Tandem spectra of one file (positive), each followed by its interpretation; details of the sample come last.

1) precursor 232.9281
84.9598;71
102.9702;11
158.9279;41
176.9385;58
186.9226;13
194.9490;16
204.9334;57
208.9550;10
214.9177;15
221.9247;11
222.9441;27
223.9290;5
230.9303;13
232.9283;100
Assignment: Likely inorganic or metal-containing ion. (p = 0.80). Observed at 13 s.

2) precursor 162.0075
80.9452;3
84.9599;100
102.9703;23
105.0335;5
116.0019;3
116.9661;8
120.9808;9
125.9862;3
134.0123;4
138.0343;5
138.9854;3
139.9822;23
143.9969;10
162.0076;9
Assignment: Likely metal adduct ion. (p = 0.64). Observed at 13 s.

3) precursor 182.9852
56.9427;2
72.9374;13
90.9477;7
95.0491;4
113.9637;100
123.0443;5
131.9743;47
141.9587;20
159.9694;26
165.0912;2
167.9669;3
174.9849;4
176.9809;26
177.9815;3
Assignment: Likely inorganic or metal-containing ion. (p = 0.80). Observed at 14 s.

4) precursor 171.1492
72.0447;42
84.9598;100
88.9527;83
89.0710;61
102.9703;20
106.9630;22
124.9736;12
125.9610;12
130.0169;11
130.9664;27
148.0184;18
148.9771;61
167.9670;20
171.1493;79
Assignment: Ion formula probably C9H19N2O+. Some main peaks are unassigned, so the spectrum may be mixed. Observed at 14 s.

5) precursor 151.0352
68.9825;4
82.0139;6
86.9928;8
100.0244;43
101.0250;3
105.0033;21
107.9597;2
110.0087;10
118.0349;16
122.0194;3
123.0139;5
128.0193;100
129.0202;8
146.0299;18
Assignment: Likely magnesium adduct ion: MgC5H7N2O2+. (p = 0.79). Observed at 14 s.

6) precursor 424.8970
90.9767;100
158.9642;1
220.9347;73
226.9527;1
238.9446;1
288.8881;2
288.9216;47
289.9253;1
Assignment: Likely inorganic or metal-containing ion. A better scan would help confirm this. (p = 0.78). Observed at 14 s.

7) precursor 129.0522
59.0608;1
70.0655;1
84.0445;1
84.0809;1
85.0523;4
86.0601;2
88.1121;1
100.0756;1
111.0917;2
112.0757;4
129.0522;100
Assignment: Fragments with one fitting formula: 84.0445 C4H6NO+, 59.0608 C2H7N2+. Observed at 16 s.

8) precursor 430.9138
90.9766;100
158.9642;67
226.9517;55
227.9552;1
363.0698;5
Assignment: Likely salt cluster ion: C6H6O12Na7+. (p = 0.84). Observed at 16 s.

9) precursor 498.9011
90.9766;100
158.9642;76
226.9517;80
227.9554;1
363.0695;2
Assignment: Likely salt cluster ion: C7H3O10F6Na6+. (p = 0.96). Observed at 17 s.

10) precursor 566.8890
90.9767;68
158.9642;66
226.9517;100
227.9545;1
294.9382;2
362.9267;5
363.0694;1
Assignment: Likely inorganic or metal-containing ion. (p = 0.80). Observed at 17 s.

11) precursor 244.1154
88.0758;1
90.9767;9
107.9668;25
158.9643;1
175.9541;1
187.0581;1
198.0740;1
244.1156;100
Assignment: Ion formula probably C9H19NNaO5+. Another ion of the same compound would help confirm this. Observed at 18 s.

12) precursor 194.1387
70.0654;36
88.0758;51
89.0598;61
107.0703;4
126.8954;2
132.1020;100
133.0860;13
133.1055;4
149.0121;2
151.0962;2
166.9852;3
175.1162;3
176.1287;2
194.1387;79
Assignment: Ion formula C8H20NO4+; adduct and structure open. A better scan would help confirm this. (p = 0.98). Observed at 19 s.
Peak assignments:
  70.0654 C4H8N+
  88.0758 C4H10NO+
  89.0598 C4H9O2+
  107.0703 C4H11O3+ (loss of C4H9NO)
  132.1020 C6H14NO2+ (loss of C2H6O2)
  194.1387 C8H20NO4+ precursor

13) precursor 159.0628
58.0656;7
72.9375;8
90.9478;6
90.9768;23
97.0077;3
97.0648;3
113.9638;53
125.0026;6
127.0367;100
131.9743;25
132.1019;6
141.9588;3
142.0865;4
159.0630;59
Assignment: Neutral losses: CH4O to 127.0367. Observed at 20 s.

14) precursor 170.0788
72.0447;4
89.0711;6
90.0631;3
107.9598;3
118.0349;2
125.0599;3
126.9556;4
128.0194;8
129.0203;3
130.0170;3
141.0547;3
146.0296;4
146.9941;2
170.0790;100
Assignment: Ion formula C6H13NNaO3+; adduct and structure open. Another ion of the same compound would help confirm this. Observed at 21 s.

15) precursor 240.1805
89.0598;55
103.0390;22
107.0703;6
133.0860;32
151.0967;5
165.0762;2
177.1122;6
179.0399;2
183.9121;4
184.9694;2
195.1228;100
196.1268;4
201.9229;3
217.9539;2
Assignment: Likely 3,6,9,12-Tetraoxatetradecan-1-ol, CCOCCOCCOCCOCCO (C10H22O5, [M+NH4]+). Class: Organooxygen compounds. (p = 0.72). Observed at 21 s.
Peak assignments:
  89.0598 C4H9O2+
  103.0390 C4H7O3+
  107.0703 C4H11O3+ (piece *OCCOCCO)
  151.0967 C6H15O4+ (piece *OCCOCCOCCO)
  195.1228 C8H19O5+ (loss of C2H7N)
Structure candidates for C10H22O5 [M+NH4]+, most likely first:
  3,6,9,12-Tetraoxatetradecan-1-ol, CCOCCOCCOCCOCCO (0.72)
  none of these (0.28)

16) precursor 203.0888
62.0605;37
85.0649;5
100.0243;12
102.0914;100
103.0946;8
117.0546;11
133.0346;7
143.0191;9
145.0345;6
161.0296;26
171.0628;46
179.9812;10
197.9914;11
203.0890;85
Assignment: Ion formula probably C7H16NaO5+. A better scan would help confirm this. Observed at 22 s.

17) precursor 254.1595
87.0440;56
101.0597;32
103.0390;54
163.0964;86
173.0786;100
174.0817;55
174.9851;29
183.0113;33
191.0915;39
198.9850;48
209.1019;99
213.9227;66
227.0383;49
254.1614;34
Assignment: Ion formula C10H24NO6+; adduct and structure open. A better scan would help confirm this. Observed at 22 s.

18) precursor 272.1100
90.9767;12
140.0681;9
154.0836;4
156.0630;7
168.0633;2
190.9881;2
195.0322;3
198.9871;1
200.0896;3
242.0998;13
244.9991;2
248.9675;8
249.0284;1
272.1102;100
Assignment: Neutral losses: CH2O to 242.0998, C5H8O4 to 140.0681. Observed at 22 s.

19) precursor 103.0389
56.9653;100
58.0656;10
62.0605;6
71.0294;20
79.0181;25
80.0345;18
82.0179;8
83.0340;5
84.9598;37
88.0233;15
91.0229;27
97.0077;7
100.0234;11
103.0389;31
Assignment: Ion formula probably C4H7O3+. Some main peaks are unassigned, so the spectrum may be mixed. Observed at 23 s.

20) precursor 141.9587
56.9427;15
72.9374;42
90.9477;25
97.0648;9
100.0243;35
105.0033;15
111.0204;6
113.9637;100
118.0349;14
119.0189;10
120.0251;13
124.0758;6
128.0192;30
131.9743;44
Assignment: Likely iron adduct ion: FeC3H4NO2+. (p = 0.93). Observed at 23 s.

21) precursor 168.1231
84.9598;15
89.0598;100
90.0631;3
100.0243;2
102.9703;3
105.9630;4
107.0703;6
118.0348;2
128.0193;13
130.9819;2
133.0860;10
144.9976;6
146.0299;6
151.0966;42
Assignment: Likely Triethylene glycol, OCCOCCOCCO (C6H14O4, [M+NH4]+). Class: Organooxygen compounds. (p = 0.80). Observed at 23 s.
Peak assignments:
  89.0598 C4H9O2+ (piece *CCOCCO)
  107.0703 C4H11O3+ (piece *OCCOCCO)
  151.0966 C6H15O4+ (loss of NH3)
Structure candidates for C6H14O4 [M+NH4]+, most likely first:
  Triethylene glycol, OCCOCCOCCO (0.80)
  none of these (0.20)

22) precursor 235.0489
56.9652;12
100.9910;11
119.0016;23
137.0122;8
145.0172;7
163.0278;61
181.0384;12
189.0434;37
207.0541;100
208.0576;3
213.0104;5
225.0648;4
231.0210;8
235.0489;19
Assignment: Likely metal adduct ion. (p = 0.90). Observed at 24 s.

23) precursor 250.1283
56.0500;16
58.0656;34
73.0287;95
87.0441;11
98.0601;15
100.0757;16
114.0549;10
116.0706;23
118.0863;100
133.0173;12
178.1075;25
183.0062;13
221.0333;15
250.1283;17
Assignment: Likely formula C10H19NO6 ([M+H]+, ion C10H20NO6+). (p = 0.78). Observed at 24 s.
Peak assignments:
  56.0500 C3H6N+
  58.0656 C3H8N+
  73.0287 C3H5O2+
  87.0441 C4H7O2+
  98.0601 C5H8NO+
  100.0757 C5H10NO+
  114.0549 C5H8NO2+
  116.0706 C5H10NO2+
  118.0863 C5H12NO2+
  178.1075 C7H16NO4+ (loss of C3H4O2)
  250.1283 C10H20NO6+ precursor
Structure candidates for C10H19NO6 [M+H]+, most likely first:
  COC(=O)COC(=O)CCN(CCO)CCO (0.13)
  2-[(3R,4R)-3-hydroxypiperidin-4-yl]oxyoxane-3,4,5-triol, OC1CNCCC1OC1OCC(O)C(O)C1O (0.12)
  2-[(3R,4R)-4-hydroxypiperidin-3-yl]oxyoxane-3,4,5-triol, OC1CCNCC1OC1OCC(O)C(O)C1O (0.04)
  none of these (0.71)

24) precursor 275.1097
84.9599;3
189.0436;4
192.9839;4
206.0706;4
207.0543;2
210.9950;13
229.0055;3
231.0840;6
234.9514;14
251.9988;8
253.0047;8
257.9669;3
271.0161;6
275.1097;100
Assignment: Likely metal adduct ion. (p = 0.51). Observed at 25 s.

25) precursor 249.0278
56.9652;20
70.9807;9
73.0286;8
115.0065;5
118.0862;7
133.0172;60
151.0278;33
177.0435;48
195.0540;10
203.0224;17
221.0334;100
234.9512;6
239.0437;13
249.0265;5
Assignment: Likely calcium adduct ion: CaC7H13O7+. (p = 0.90). Observed at 26 s.

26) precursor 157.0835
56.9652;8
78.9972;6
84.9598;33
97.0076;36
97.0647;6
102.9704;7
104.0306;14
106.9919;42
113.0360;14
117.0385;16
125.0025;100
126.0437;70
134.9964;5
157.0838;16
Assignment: Ion formula probably C6H14NaO3+. A better scan would help confirm this. Some main peaks are unassigned, so the spectrum may be mixed. Observed at 26 s.

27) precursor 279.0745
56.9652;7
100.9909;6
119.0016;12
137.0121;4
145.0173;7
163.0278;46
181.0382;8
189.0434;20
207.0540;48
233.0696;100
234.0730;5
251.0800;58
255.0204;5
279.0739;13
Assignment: Likely metal adduct ion. (p = 0.60). Observed at 27 s.

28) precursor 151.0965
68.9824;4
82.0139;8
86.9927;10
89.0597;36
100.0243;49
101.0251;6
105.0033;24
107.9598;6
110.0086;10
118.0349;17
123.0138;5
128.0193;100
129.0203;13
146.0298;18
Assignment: Ion formula C6H15O4+; adduct and structure open. Some main peaks are unassigned, so the spectrum may be mixed. Observed at 27 s.

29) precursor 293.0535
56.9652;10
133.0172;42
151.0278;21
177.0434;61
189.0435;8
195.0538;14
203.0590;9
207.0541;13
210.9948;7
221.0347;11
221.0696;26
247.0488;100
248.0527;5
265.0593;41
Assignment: Likely calcium adduct ion: CaC9H17O8+. (p = 0.74). Observed at 28 s.

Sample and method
Mass spectrometer: Q Exactive
Study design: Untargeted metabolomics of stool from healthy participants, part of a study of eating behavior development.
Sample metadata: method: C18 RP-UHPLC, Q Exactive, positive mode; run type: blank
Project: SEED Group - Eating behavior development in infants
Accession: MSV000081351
